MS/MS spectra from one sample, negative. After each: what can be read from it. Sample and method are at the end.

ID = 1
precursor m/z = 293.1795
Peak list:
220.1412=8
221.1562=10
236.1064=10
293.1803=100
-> Composition C14H29O4S-; not identified further. A better scan would help confirm this. Retention time: 432 s.

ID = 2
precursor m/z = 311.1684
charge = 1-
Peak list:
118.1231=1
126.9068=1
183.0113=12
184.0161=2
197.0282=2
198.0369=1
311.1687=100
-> C17H27O3S-; most likely C17H28O3S as [M-H]-. No structure assigned. A better scan would help confirm this. Retention time: 414 s.
Candidates for C17H28O3S [M-H]-, with the chance of each: 4-undecylbenzenesulfonic acid, CCCCCCCCCCCc1ccc(S(=O)(=O)O)cc1, p=0.42; C11-LAS, CCCCCCC(CCCC)c1ccc(S(=O)(=O)O)cc1, p=0.08; 4-undecan-3-ylbenzenesulfonic acid, CCCCCCCCC(CC)c1ccc(S(=O)(=O)O)cc1, p=0.04; something else, p=0.46
Peaks: 311.1687 precursor; 197.0282 C9H9O3S-; 183.0113 C8H7O3S-

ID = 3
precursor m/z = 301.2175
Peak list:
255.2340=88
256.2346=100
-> Best ion formula, uncertain: C20H29O2-. Some main peaks are unassigned, so the spectrum may be mixed. Retention time: 475 s.

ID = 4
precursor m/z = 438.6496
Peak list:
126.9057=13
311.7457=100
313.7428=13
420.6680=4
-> Reads as inorganic or metal-containing ion. A better scan would help confirm this. Retention time: 48 s.

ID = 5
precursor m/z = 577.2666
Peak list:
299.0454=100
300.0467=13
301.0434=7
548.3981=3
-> Tentatively the lipid SQMG 16:0 (C25H48O11S, [M+Na-2H]-). Another ion of the same compound would help confirm this. Retention time: 420 s.
Peaks: 299.0454 C9H15O9S-

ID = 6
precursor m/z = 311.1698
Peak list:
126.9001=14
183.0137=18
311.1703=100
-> Composition C17H27O3S-; not identified further. A better scan would help confirm this. Retention time: 402 s.

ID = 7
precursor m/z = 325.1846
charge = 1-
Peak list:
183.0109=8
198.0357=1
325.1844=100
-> Composition C18H29O3S-; not identified further. A better scan would help confirm this. Retention time: 430 s.

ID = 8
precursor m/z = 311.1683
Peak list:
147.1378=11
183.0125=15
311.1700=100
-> C17H27O3S-; most likely C17H28O3S as [M-H]-. No structure assigned. Class: Benzene and substituted derivatives. A better scan would help confirm this. Retention time: 407 s.
Candidates for C17H28O3S [M-H]-, with the chance of each: 4-undecan-3-ylbenzenesulfonic acid, CCCCCCCCC(CC)c1ccc(S(=O)(=O)O)cc1, p=0.12; 4-undecan-6-ylbenzenesulfonic acid, CCCCCC(CCCCC)c1ccc(S(=O)(=O)O)cc1, p=0.10; C11-LAS, CCCCCCC(CCCC)c1ccc(S(=O)(=O)O)cc1, p=0.06; 4-undecan-2-ylbenzenesulfonic acid, CCCCCCCCCC(C)c1ccc(S(=O)(=O)O)cc1, p=0.06; something else, p=0.66
Peaks: 311.1700 precursor; 183.0125 C8H7O3S-

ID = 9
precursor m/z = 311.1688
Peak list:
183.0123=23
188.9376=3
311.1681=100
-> [M-H]- of C17H28O3S; a weak lead is 4-undecylbenzenesulfonic acid, CCCCCCCCCCCc1ccc(S(=O)(=O)O)cc1 or something close to it. Class: Benzene and substituted derivatives. A better scan would help confirm this. Retention time: 410 s.
Candidates for C17H28O3S [M-H]-, with the chance of each: 4-undecylbenzenesulfonic acid, CCCCCCCCCCCc1ccc(S(=O)(=O)O)cc1, p=0.50; 4-undecan-3-ylbenzenesulfonic acid, CCCCCCCCC(CC)c1ccc(S(=O)(=O)O)cc1, p=0.04; C11-LAS, CCCCCCC(CCCC)c1ccc(S(=O)(=O)O)cc1, p=0.03; something else, p=0.43
Peaks: 311.1681 precursor; 183.0123 C8H7O3S-

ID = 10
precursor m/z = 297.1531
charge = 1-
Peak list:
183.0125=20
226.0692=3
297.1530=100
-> C16H25O3S-; most likely C16H26O3S as [M-H]-. No structure assigned. Class: Benzene and substituted derivatives. Retention time: 399 s.
Candidates for C16H26O3S [M-H]-, with the chance of each: 4-decan-5-ylbenzenesulfonic acid, CCCCCC(CCCC)c1ccc(S(=O)(=O)O)cc1, p=0.10; something else, p=0.90
Peaks: 297.1530 precursor; 183.0125 C8H7O3S-

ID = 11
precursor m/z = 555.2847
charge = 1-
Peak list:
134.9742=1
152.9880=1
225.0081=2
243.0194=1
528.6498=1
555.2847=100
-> Best ion formula, uncertain: C25H47O11S-. A better scan would help confirm this. Retention time: 420 s.

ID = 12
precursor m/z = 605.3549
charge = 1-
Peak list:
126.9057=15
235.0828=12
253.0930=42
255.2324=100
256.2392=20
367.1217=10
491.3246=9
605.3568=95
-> Best ion formula, uncertain: C30H53O12-. A better scan would help confirm this. Retention time: 432 s.
Peaks: 605.3568 precursor; 491.3246 C25H47O9-; 255.2324 C16H31O2-; 253.0930 C9H17O8-; 235.0828 C9H15O7-

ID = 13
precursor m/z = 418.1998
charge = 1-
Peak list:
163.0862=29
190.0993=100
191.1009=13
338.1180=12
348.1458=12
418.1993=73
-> Best ion formula, uncertain: C22H24N7O2-. A better scan would help confirm this. Retention time: 325 s.
Candidates for C22H25N7O2 [M-H]-, with the chance of each: Cn1cc(-c2[nH]c3cc(NC(=O)C(N)C4CCCCC4)cc4c3c2C=NNC4=O)cn1, p=0.24; Cc1n[nH]c(C)c1Cc1c(C(=O)N2CCC(c3ccnc4ccnn34)CC2)noc1C, p=0.03; something else, p=0.73
Peaks: 418.1993 precursor; 348.1458 C19H18N5O2- loss of C3H6N2; 338.1180 C21H14N4O-•; 190.0993 C10H12N3O-; 163.0862 C7H9N5-•

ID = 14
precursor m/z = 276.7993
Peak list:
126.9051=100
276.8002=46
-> Reads as inorganic or metal-containing ion. A better scan would help confirm this. Retention time: 38 s.

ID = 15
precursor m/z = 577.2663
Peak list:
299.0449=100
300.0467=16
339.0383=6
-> Tentatively the lipid SQMG 16:0 (C25H48O11S, [M+Na-2H]-). Another ion of the same compound would help confirm this. Retention time: 422 s.
Peaks: 299.0449 C9H15O9S-

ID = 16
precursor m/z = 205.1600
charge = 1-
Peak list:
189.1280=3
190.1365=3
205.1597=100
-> Tentatively 2,4-di-tert-Butylphenol, CC(C)(C)c1ccc(O)c(C(C)(C)C)c1 (C14H22O, [M-H]-). Class: Benzene and substituted derivatives. Retention time: 495 s.
Candidates for C14H22O [M-H]-, with the chance of each: 2,4-di-tert-Butylphenol, CC(C)(C)c1ccc(O)c(C(C)(C)C)c1, p=0.54; 2,6-Di-tert-butylphenol, CC(C)(C)c1cccc(C(C)(C)C)c1O, p=0.09; 2,5-Di-tert-butylphenol, CC(C)(C)c1ccc(C(C)(C)C)c(O)c1, p=0.06; something else, p=0.31
Peaks: 205.1597 precursor; 190.1365 C13H18O-•; 189.1280 C13H17O- loss of CH4

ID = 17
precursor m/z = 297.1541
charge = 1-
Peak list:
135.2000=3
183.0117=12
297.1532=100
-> C16H25O3S-; most likely C16H26O3S as [M-H]-. No structure assigned. Class: Benzene and substituted derivatives. A better scan would help confirm this. Retention time: 400 s.
Candidates for C16H26O3S [M-H]-, with the chance of each: 4-decan-3-ylbenzenesulfonic acid, CCCCCCCC(CC)c1ccc(S(=O)(=O)O)cc1, p=0.17; 4-decan-2-ylbenzenesulfonic acid, CCCCCCCCC(C)c1ccc(S(=O)(=O)O)cc1, p=0.06; 4-decylbenzenesulfonic acid, CCCCCCCCCCc1ccc(S(=O)(=O)O)cc1, p=0.04; 4-decan-5-ylbenzenesulfonic acid, CCCCCC(CCCC)c1ccc(S(=O)(=O)O)cc1, p=0.04; C10-LAS, CCCCCCC(CCC)c1ccc(S(=O)(=O)O)cc1, p=0.03; something else, p=0.66
Peaks: 297.1532 precursor; 183.0117 C8H7O3S-

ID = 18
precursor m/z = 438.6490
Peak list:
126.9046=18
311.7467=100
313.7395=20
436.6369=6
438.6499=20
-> Reads as inorganic or metal-containing ion. A better scan would help confirm this. Retention time: 50 s.

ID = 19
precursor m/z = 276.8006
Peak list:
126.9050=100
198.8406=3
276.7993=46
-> Reads as inorganic or metal-containing ion. A better scan would help confirm this. Retention time: 41 s.

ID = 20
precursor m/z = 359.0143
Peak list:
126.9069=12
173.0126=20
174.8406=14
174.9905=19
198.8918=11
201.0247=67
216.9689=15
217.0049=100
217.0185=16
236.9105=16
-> Ranked ion formulas (unconfirmed): C13H13Cl2N4O2S- (62% of fragment height). Retention time: 38 s.

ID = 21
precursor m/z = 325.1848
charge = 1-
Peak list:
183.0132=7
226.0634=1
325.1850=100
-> C18H29O3S-; most likely C18H30O3S as [M-H]-. No structure assigned. Class: Benzene and substituted derivatives. A better scan would help confirm this. Retention time: 428 s.
Candidates for C18H30O3S [M-H]-, with the chance of each: 4-dodecan-3-ylbenzenesulfonic acid, CCCCCCCCCC(CC)c1ccc(S(=O)(=O)O)cc1, p=0.17; 4-dodecan-2-ylbenzenesulfonic acid, CCCCCCCCCCC(C)c1ccc(S(=O)(=O)O)cc1, p=0.07; Dodecylbenzenesulfonic acid, CCCCCCCCCCCCc1ccc(S(=O)(=O)O)cc1, p=0.05; something else, p=0.71
Peaks: 325.1850 precursor; 183.0132 C8H7O3S-

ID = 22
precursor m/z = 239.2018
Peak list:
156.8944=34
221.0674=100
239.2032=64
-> Composition C15H27O2-; not identified further. A better scan would help confirm this. Some main peaks are unassigned, so the spectrum may be mixed. Retention time: 473 s.

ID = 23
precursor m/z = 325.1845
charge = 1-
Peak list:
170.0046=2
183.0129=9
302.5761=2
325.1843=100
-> C18H29O3S-; most likely C18H30O3S as [M-H]-. No structure assigned. Class: Benzene and substituted derivatives. A better scan would help confirm this. Retention time: 426 s.
Candidates for C18H30O3S [M-H]-, with the chance of each: 4-dodecan-2-ylbenzenesulfonic acid, CCCCCCCCCCC(C)c1ccc(S(=O)(=O)O)cc1, p=0.16; 4-dodecan-3-ylbenzenesulfonic acid, CCCCCCCCCC(CC)c1ccc(S(=O)(=O)O)cc1, p=0.11; 4-dodecan-4-ylbenzenesulfonic acid, CCCCCCCCC(CCC)c1ccc(S(=O)(=O)O)cc1, p=0.05; 4-dodecan-5-ylbenzenesulfonic acid, CCCCCCCC(CCCC)c1ccc(S(=O)(=O)O)cc1, p=0.03; something else, p=0.65
Peaks: 325.1843 precursor; 183.0129 C8H7O3S-; 170.0046 C7H6O3S-•

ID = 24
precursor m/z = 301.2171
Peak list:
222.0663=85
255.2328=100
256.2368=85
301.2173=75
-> Best ion formula, uncertain: C20H29O2-. A better scan would help confirm this. Some main peaks are unassigned, so the spectrum may be mixed. Retention time: 477 s.

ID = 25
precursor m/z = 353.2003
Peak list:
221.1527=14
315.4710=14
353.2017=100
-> Best ion formula, uncertain: C16H33O6S-. Another ion of the same compound would help confirm this. Retention time: 425 s.

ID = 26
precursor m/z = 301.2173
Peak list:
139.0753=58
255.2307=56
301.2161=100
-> Composition C20H29O2-; not identified further. A better scan would help confirm this. Retention time: 474 s.

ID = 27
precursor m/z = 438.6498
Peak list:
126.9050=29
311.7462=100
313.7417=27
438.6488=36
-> Reads as inorganic or metal-containing ion. A better scan would help confirm this. Retention time: 46 s.

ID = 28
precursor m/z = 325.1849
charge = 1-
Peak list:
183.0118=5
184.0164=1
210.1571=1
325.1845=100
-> [M-H]- of C18H30O3S; a weak lead is Dodecylbenzenesulfonic acid, CCCCCCCCCCCCc1ccc(S(=O)(=O)O)cc1 or something close to it. Class: Benzene and substituted derivatives. Retention time: 429 s.
Candidates for C18H30O3S [M-H]-, with the chance of each: Dodecylbenzenesulfonic acid, CCCCCCCCCCCCc1ccc(S(=O)(=O)O)cc1, p=0.36; 4-dodecan-3-ylbenzenesulfonic acid, CCCCCCCCCC(CC)c1ccc(S(=O)(=O)O)cc1, p=0.09; 2-dodecylbenzenesulfonic acid, CCCCCCCCCCCCc1ccccc1S(=O)(=O)O, p=0.06; 4-(4,6,8-trimethylnonan-2-yl)benzenesulfonic acid, CC(C)CC(C)CC(C)CC(C)c1ccc(S(=O)(=O)O)cc1, p=0.05; something else, p=0.44
Peaks: 325.1845 precursor; 183.0118 C8H7O3S-

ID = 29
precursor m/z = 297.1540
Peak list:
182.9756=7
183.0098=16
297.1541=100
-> Composition C16H25O3S-; not identified further. A better scan would help confirm this. Retention time: 396 s.

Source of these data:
Organism: Asparagopsis taxiformis
Instrument: Bruker timsTOF
Time: Fall
Sampling year: 2021
Material: gametophyte thalli
Sample metadata: temp: 27; sample source: sample; fractiontype: H'
Data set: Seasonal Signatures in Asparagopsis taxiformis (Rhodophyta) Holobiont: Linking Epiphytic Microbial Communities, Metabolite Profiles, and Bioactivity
